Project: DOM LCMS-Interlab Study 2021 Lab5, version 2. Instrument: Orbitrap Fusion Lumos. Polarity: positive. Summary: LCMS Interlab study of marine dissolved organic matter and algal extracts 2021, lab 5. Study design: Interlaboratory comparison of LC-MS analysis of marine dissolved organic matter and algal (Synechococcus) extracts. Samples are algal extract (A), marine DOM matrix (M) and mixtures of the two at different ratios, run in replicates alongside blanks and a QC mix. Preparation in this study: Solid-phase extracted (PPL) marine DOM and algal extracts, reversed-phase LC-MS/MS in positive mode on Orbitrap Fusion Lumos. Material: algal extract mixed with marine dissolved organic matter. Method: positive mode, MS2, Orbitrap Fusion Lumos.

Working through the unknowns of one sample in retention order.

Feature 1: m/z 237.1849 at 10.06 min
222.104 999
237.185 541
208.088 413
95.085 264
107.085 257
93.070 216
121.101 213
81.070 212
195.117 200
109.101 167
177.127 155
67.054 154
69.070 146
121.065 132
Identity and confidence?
Likely formula C15H24O2 ([M+H]+, ion C15H25O2+). Confidence 0.74.
Peaks:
- 237.185 C15H25O2+ precursor
- 177.127 C12H17O+ loss of C3H8O
- 121.101 C9H13+
- 121.065 C8H9O+
- 109.101 C8H13+
- 107.085 C8H11+
- 95.085 C7H11+
- 93.070 C7H9+
- 81.070 C6H9+
- 69.070 C5H9+
- 67.054 C5H7+

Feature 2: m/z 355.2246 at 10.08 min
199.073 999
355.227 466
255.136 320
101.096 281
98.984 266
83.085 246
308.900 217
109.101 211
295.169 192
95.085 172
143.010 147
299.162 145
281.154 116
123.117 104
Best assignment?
Ion formula probably C23H31O3+.

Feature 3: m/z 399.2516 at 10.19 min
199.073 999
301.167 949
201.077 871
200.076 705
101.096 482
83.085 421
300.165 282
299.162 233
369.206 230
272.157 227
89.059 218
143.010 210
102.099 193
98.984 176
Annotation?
Ion formula probably C18H40O7P+. This scan alone may not settle the call.

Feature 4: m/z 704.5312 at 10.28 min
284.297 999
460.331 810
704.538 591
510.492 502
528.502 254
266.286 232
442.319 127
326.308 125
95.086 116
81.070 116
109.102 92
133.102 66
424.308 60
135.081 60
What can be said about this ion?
Low-mass fragments fit 81.070 C6H9+.

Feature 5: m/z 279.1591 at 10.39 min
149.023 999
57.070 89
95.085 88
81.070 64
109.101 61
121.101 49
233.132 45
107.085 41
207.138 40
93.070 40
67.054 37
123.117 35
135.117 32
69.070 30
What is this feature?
Likely formula C16H22O4 ([M+H]+, ion C16H23O4+). Likely class: Benzene and substituted derivatives. Confidence 0.97.
Peaks:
- 207.138 C13H19O2+ loss of C3H4O2
- 149.023 C8H5O3+
- 121.101 C9H13+
- 109.101 C8H13+
- 107.085 C8H11+
- 95.085 C7H11+
- 81.070 C6H9+
- 57.070 C4H9+
Candidates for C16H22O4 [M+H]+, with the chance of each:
- Dibutyl phthalate, CCCCOC(=O)c1ccccc1C(=O)OCCCC (30%)
- Diisobutyl phthalate, CC(C)COC(=O)c1ccccc1C(=O)OCC(C)C (6%)
- not listed (64%)

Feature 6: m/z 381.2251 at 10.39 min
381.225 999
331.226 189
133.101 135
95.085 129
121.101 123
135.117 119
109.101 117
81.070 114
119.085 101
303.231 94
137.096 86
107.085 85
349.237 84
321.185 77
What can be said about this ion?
Likely formula C19H34O6 ([M+Na]+, ion C19H34NaO6+). This ion alone may not settle the call. Confidence 0.81.
Peaks:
- 381.225 C19H34NaO6+ precursor
- 137.096 C9H13O+
- 135.117 C10H15+
- 133.101 C10H13+
- 121.101 C9H13+
- 119.085 C9H11+
- 109.101 C8H13+
- 107.085 C8H11+
- 95.085 C7H11+
- 81.070 C6H9+

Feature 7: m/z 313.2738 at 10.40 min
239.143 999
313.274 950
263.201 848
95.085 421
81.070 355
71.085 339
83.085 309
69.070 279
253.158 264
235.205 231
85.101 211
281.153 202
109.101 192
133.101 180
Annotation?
Ion formula C19H37O3+; adduct and structure open. Confidence 0.93.
Peaks:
- 313.274 C19H37O3+ precursor
- 235.205 C16H27O+ loss of C3H10O2
- 133.101 C10H13+
- 109.101 C8H13+
- 95.085 C7H11+
- 85.101 C6H13+
- 83.085 C6H11+
- 81.070 C6H9+
- 71.085 C5H11+
- 69.070 C5H9+

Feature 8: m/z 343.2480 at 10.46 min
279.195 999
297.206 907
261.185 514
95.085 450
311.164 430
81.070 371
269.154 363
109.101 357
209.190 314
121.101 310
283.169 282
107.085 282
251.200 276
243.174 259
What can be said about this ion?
Likely formula C19H34O5 ([M+H]+, ion C19H35O5+). Confidence 0.88.
Peaks:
- 297.206 C17H29O4+ loss of C2H6O
- 279.195 C17H27O3+ loss of C2H8O2
- 261.185 C17H25O2+ loss of C2H10O3
- 251.200 C16H27O2+ loss of C3H8O3
- 243.174 C17H23O+
- 209.190 C14H25O+
- 121.101 C9H13+
- 109.101 C8H13+
- 107.085 C8H11+
- 95.085 C7H11+
- 81.070 C6H9+

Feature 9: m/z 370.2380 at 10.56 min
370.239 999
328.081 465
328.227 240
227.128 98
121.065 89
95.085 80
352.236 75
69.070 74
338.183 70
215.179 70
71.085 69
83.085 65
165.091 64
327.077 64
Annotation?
Ion formula probably C23H32NO3+. Confidence 0.53.
Peaks:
- 370.239 C23H32NO3+ precursor
- 328.227 C21H30NO2+ loss of C2H2O
- 215.179 C16H23+
- 165.091 C10H13O2+
- 121.065 C8H9O+
- 95.085 C7H11+
- 83.085 C6H11+
- 71.085 C5H11+
- 69.070 C5H9+

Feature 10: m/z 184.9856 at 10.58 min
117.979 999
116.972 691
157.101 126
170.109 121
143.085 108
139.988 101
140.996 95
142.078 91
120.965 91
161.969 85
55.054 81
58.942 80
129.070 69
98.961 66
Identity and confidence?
Likely inorganic or metal-containing ion. Confidence 0.80.

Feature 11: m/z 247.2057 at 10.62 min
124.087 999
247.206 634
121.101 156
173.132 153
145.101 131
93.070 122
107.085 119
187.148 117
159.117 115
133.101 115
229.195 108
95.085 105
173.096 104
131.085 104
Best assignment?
Ion formula C17H27O+; adduct and structure open. Confidence 1.00.
Peaks:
- 247.206 C17H27O+ precursor
- 229.195 C17H25+ loss of H2O
- 187.148 C14H19+ loss of C3H8O
- 173.132 C13H17+ loss of C4H10O
- 159.117 C12H15+ loss of C5H12O
- 145.101 C11H13+
- 133.101 C10H13+
- 131.085 C10H11+
- 121.101 C9H13+
- 107.085 C8H11+
- 95.085 C7H11+
- 93.070 C7H9+

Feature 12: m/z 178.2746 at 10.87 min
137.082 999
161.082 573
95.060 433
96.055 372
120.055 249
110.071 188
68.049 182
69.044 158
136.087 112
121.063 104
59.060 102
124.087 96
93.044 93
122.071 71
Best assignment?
No confident match or formula.

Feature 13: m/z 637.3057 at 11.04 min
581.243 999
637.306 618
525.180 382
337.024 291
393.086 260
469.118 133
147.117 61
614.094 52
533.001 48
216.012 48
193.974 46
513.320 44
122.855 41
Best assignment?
Mass differences fit C4H8 to 581.243. Low-mass fragments fit 147.117 C11H15+. Tentative formulas, best first: C29H49O15+ (72% of fragment height).

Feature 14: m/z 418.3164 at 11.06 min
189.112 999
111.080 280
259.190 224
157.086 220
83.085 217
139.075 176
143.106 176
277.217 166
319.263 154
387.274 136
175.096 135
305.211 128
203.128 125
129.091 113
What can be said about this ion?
Likely formula C22H40O6 ([M+NH4]+, ion C22H44NO6+). Confidence 0.83.
Peaks:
- 387.274 C21H39O6+ loss of CH5N
- 319.263 C21H35O2+ loss of CH9NO4
- 305.211 C19H29O3+
- 259.190 C14H27O4+
- 203.128 C10H19O4+
- 189.112 C9H17O4+
- 175.096 C8H15O4+
- 157.086 C8H13O3+
- 143.106 C8H15O2+
- 139.075 C8H11O2+
- 129.091 C7H13O2+
- 111.080 C7H11O+
- 83.085 C6H11+

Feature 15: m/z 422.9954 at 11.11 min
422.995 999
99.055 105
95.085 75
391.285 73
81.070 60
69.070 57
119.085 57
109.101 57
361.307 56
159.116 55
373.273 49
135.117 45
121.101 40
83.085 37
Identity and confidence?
Low-mass fragments fit 159.116 C12H15+, 135.117 C10H15+, 121.101 C9H13+, 119.085 C9H11+, 109.101 C8H13+, 99.055 C4H7N2O+, 95.085 C7H11+, 83.085 C6H11+, 81.070 C6H9+, 69.070 C5H9+.

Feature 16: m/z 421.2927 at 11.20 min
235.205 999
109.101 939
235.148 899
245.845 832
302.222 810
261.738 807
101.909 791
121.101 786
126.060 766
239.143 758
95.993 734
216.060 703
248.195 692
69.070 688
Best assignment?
Ion formula probably C23H42NaO5+. This scan alone may not settle the call. Some main peaks are unassigned, so the spectrum may be mixed.

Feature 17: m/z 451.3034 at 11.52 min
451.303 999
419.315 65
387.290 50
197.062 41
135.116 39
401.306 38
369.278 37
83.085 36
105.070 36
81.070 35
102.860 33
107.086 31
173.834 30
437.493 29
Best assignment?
Ion formula C24H44NaO6+; adduct and structure open. This ion alone may not settle the call.

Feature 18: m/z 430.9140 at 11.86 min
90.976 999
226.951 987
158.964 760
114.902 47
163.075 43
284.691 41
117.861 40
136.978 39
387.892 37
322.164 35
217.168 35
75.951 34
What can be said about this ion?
Likely salt cluster ion: C6H6O12Na7+. Confidence 0.84.

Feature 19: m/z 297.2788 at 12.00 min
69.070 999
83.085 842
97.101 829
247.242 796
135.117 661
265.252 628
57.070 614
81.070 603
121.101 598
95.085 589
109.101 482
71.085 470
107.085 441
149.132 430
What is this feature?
Tentatively the lipid FA 18:1 methyl ester (C19H36O2, [M+H]+). Confidence 0.64.
Peaks:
- 265.252 C18H33O+ loss of CH4O
- 247.242 C18H31+ loss of CH6O2
- 149.132 C11H17+
- 135.117 C10H15+
- 121.101 C9H13+
- 109.101 C8H13+
- 107.085 C8H11+
- 97.101 C7H13+
- 95.085 C7H11+
- 83.085 C6H11+
- 81.070 C6H9+
- 71.085 C5H11+
- 69.070 C5H9+
- 57.070 C4H9+

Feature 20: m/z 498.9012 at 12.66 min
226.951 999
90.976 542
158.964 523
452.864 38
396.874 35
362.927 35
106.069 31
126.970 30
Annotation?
Likely salt cluster ion: C7H3O10F6Na6+. Confidence 0.96.

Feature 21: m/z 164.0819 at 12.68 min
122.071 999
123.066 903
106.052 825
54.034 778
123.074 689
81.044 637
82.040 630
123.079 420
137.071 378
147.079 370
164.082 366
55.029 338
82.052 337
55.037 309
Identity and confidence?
Likely formula C8H9N3O ([M+H]+, ion C8H10N3O+). Confidence 0.72.
Peaks:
- 164.082 C8H10N3O+ precursor
- 147.079 C8H9N3+•
- 137.071 C7H9N2O+ loss of HCN
- 123.079 C6H9N3+•
- 122.071 C6H8N3+ loss of C2H2O
- 106.052 C6H6N2+•
- 82.040 C3H4N3+ loss of C5H6O
- 81.044 C4H5N2+ loss of C4H5NO
- 55.029 C2H3N2+
- 54.034 C3H4N+

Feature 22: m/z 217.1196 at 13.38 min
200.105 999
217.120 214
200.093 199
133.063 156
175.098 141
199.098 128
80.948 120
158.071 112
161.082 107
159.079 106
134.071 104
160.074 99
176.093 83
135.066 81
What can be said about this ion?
Ion formula C10H13N6+; adduct and structure open. This ion alone may not settle the call.

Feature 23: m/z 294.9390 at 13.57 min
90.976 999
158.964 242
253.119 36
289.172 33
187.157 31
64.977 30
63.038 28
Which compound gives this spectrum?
Likely inorganic or metal-containing ion. Confidence 0.80.

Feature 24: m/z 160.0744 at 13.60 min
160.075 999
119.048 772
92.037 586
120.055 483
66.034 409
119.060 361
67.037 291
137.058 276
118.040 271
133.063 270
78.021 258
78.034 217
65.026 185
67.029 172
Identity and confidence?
Mass differences fit HCN to 133.063. Low-mass fragments fit 120.055 C6H6N3+, 119.060 C7H7N2+, 118.040 C6H4N3+, 78.034 C5H4N+, 66.034 C4H4N+.

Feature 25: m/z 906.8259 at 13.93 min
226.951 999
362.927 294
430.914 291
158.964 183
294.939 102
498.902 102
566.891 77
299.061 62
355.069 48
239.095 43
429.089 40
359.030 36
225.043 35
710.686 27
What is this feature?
Likely salt cluster ion: C13H13O26Na14+. Confidence 0.90.

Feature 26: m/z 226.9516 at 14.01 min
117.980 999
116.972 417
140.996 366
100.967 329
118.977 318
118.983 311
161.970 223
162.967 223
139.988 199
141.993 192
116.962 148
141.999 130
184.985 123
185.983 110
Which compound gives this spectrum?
Likely inorganic or metal-containing ion. Confidence 0.80.

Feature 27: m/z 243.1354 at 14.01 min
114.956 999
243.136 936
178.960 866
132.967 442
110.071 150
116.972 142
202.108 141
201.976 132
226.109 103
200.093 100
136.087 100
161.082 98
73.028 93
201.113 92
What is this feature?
Ion formula C12H15N6+; adduct and structure open. This ion alone may not settle the call. Some main peaks are unassigned, so the spectrum may be mixed.

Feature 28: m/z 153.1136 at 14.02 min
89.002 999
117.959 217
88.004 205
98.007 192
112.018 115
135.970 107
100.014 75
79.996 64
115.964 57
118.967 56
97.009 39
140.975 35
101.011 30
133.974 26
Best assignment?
Ion formula probably C7H13N4+. Some main peaks are unassigned, so the spectrum may be mixed.

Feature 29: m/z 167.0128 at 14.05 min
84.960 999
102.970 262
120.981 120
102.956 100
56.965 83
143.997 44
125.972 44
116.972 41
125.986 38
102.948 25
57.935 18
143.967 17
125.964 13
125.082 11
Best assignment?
Likely inorganic or metal-containing ion. Confidence 0.80.
